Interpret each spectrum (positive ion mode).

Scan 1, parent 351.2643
90.977 Th, 2
93.055 Th, 1
95.085 Th, 1
102.092 Th, 1
125.071 Th, 4 <C6H9N2O+>
149.071 Th, 1
151.050 Th, 32 <C7H7N2O2+>
167.082 Th, 29 <C8H11N2O2+>
227.072 Th, 1
241.086 Th, 7
269.117 Th, 1
320.659 Th, 1
333.251 Th, 4
351.264 Th, 100 <C20H35N2O3+ (precursor)>
Call: Ion formula probably C20H35N2O3+. Elutes at 4.3 min.

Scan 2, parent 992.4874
120.081 Th, 100 <C8H10N+>
130.065 Th, 52 <C9H8N+>
159.092 Th, 80 <C10H11N2+>
188.071 Th, 26 <C11H10NO2+>
205.097 Th, 23 <C11H13N2O2+>
218.154 Th, 32 <C14H20NO+>
225.103 Th, 23 <C14H13N2O+>
246.148 Th, 44 <C15H20NO2+>
270.124 Th, 18 <C15H16N3O2+>
292.129 Th, 30 <C14H18N3O4+>
343.140 Th, 20
428.255 Th, 34
565.242 Th, 20
648.280 Th, 18
Call: Ion formula probably C52H66N9O11+. Elutes at 4.4 min.

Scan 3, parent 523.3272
86.097 Th, 11 <C5H12N+>
91.054 Th, 19 <C7H7+>
119.086 Th, 26 <C9H11+>
147.080 Th, 100 <C10H11O+>
165.102 Th, 6 <C9H13N2O+>
218.154 Th, 9 <C14H20NO+>
246.149 Th, 40 <C15H20NO2+>
278.186 Th, 7 <C15H24N3O2+>
Call: Ion formula probably C30H43N4O4+. Elutes at 4.9 min.
Candidates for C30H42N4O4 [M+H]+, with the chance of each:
- COc1cccc(NC(=O)N2CCN(CCN(CC=Cc3ccccc3OC)C(=O)CC(C)(C)C)CC2)c1, p=0.18
- not listed, p=0.82

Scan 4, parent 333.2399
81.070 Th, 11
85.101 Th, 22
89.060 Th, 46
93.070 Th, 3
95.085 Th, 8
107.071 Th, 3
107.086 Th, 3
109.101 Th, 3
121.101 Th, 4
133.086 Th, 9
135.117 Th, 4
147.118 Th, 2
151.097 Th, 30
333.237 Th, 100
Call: Small ions: 151.097 C6H15O4+, 135.117 C10H15+, 133.086 C6H13O3+, 121.101 C9H13+, 109.101 C8H13+, 107.086 C8H11+, 107.071 C4H11O3+, 95.085 C7H11+, 93.070 C7H9+, 89.060 C4H9O2+, 85.101 C6H13+, 81.070 C6H9+. Commonly read as 133.086 (polyethylene glycol unit), 89.060 (polyethylene glycol unit), though other structures fit. Elutes at 5.9 min.

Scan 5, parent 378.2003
86.097 Th, 55 <C5H12N+>
110.071 Th, 6 <C5H8N3+>
120.081 Th, 48 <C8H10N+>
154.083 Th, 6 <C6H13NNaO2+>
166.085 Th, 5
185.165 Th, 25 <C10H21N2O+>
213.160 Th, 5 <C11H21N2O2+>
219.148 Th, 4
233.164 Th, 6 <C14H21N2O+>
247.105 Th, 5 <C11H16N2NaO3+>
265.115 Th, 31
265.155 Th, 6 <C14H21N2O3+>
344.072 Th, 4
378.199 Th, 100 <C17H29N3NaO5+ (precursor)>
Call: Likely formula C17H29N3O5 ([M+Na]+, ion C17H29N3NaO5+). Elutes at 2.6 min.

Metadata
Organism or sample type: Homo sapiens
Mass spectrometer: Q Exactive
Sample: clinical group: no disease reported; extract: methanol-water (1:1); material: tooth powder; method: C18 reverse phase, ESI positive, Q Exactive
Study: phase2 1000 teeth
